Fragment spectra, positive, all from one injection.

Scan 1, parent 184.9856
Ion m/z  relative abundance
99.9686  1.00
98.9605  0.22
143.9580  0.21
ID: Likely inorganic or metal-containing ion. tR 593 s.

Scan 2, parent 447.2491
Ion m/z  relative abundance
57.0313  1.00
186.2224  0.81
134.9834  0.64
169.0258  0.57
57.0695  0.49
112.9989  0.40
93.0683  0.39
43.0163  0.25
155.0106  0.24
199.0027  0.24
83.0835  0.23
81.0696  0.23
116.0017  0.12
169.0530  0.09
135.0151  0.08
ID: Fragments with one fitting formula: 81.0696 C6H9+, 57.0695 C4H9+. tR 593 s.

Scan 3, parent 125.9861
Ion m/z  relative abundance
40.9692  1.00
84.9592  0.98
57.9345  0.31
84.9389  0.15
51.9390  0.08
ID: Likely inorganic or metal-containing ion. This scan alone may not settle the call. tR 598 s.

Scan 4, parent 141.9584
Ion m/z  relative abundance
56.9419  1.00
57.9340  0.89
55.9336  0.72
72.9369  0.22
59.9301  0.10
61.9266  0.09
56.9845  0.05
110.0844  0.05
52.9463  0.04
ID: Likely inorganic or metal-containing ion. tR 597 s.

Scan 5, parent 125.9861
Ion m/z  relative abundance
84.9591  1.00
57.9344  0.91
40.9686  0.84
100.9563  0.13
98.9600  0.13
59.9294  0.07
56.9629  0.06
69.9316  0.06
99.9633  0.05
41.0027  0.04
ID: Likely inorganic or metal-containing ion. This scan alone may not settle the call. tR 596 s.

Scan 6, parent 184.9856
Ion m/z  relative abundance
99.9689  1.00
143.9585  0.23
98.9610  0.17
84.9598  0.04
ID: Likely inorganic or metal-containing ion. tR 598 s.

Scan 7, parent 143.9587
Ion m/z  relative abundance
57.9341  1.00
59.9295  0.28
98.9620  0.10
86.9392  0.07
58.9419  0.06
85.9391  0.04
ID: Likely inorganic or metal-containing ion. tR 596 s.

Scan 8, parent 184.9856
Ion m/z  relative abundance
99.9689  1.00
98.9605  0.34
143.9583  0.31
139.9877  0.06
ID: Likely inorganic or metal-containing ion. tR 600 s.

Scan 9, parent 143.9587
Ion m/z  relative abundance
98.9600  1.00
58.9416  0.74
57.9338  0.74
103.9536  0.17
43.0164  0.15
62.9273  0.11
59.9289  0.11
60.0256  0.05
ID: Likely inorganic or metal-containing ion. tR 593 s.

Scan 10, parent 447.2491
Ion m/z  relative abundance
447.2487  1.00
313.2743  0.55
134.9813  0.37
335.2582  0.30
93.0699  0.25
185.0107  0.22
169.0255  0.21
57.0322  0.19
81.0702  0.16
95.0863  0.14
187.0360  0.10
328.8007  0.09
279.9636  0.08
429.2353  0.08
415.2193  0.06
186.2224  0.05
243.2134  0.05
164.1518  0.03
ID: Fragments with one fitting formula: 95.0863 C7H11+, 93.0699 C7H9+, 81.0702 C6H9+, 57.0322 C3H5O+. tR 593 s.

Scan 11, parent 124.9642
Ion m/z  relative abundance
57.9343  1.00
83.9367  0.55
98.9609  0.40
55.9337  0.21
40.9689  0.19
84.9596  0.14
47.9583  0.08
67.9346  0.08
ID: Likely inorganic or metal-containing ion. tR 597 s.

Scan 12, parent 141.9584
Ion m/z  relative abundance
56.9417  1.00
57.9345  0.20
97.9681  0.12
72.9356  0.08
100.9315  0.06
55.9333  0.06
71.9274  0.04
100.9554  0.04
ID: Likely inorganic or metal-containing ion. tR 599 s.

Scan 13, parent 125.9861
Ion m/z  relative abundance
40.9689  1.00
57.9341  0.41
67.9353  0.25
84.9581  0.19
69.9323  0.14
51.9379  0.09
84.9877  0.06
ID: Likely inorganic or metal-containing ion. tR 598 s.

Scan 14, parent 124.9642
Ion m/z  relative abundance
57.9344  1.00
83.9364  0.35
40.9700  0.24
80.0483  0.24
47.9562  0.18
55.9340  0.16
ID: Likely inorganic or metal-containing ion. tR 598 s.

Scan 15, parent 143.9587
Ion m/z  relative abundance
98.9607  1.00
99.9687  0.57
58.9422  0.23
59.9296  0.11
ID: Likely inorganic or metal-containing ion. tR 594 s.

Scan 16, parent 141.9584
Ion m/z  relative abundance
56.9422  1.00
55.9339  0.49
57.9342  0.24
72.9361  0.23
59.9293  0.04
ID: Likely inorganic or metal-containing ion. tR 600 s.

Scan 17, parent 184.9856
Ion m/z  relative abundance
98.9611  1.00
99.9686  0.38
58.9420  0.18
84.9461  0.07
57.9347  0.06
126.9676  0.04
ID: Likely inorganic or metal-containing ion. tR 600 s.

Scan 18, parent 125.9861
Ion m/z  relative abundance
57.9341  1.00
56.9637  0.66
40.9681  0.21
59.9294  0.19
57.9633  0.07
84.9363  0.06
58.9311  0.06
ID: Likely inorganic or metal-containing ion. tR 596 s.

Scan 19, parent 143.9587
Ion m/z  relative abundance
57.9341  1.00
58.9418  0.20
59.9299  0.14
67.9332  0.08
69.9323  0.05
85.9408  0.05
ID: Likely inorganic or metal-containing ion. tR 594 s.

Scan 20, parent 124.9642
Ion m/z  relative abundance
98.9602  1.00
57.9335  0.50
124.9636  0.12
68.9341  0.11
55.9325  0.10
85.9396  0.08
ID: Likely inorganic or metal-containing ion. tR 594 s.

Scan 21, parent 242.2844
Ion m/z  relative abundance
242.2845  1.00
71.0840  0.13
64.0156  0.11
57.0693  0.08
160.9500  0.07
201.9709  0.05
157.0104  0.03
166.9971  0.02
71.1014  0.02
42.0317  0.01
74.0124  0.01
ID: Ion formula C16H36N+; adduct and structure open. tR 594 s.

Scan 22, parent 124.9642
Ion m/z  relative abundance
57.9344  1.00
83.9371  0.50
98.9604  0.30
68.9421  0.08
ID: Likely inorganic or metal-containing ion. tR 595 s.

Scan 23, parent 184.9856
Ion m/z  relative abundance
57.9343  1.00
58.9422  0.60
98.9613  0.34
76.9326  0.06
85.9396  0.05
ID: Likely inorganic or metal-containing ion. tR 600 s.

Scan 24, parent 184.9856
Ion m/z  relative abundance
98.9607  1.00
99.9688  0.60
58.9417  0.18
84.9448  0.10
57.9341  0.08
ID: Likely inorganic or metal-containing ion. tR 593 s.

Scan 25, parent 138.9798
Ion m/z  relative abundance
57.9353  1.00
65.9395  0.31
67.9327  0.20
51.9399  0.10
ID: Likely inorganic or metal-containing ion. tR 595 s.

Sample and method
Organism: Thapsia garganica
Preparation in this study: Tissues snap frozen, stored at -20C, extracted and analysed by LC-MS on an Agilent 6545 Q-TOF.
Project: Thapsia Chemical Defense
Keywords: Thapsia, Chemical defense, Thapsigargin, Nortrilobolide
